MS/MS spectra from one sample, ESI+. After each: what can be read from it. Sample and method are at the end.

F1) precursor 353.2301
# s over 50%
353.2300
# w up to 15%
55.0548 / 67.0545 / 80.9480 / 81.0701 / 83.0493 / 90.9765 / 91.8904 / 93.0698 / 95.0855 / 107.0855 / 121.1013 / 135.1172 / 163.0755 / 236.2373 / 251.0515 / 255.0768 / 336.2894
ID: Tentative composition C18H34NaO5+. This scan alone may not settle the call. Observed at 4.5 min.

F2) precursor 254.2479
# s over 50%
254.2479 [precursor]
# m 15 to 50%
55.0547 [C4H7+] / 57.0704 [C4H9+] / 60.0448 [C2H6NO+] / 69.0702 [C5H9+] / 83.0857 [C6H11+] / 95.0856 [C7H11+] / 97.0650 [C6H9O+] / 97.1013 [C7H13+] / 105.0700 [C8H9+] / 109.1014 [C8H13+] / 111.1170 [C8H15+] / 121.1013 [C9H13+] / 135.1169 [C10H15+] / 137.0965 [C9H13O+] / 159.1168 / 212.2377 [C14H30N+ loss of C2H2O]
# w up to 15%
71.0858 [C5H11+]
ID: Tentative composition C16H32NO+. Estimated probability 0.83. Observed at 4.5 min.

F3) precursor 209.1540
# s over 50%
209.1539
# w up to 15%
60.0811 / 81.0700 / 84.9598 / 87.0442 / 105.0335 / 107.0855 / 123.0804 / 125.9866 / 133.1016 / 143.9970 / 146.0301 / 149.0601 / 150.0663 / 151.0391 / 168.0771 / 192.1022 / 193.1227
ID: Tentative composition C13H21O2+. The call may need more than this one scan. Observed at 4.5 min.

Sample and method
Organism or sample type: Homo sapiens
Instrument: Q Exactive
Study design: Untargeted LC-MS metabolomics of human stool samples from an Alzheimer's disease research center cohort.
Run details: material: stool
Project: U19 Stanford ADRC Samples
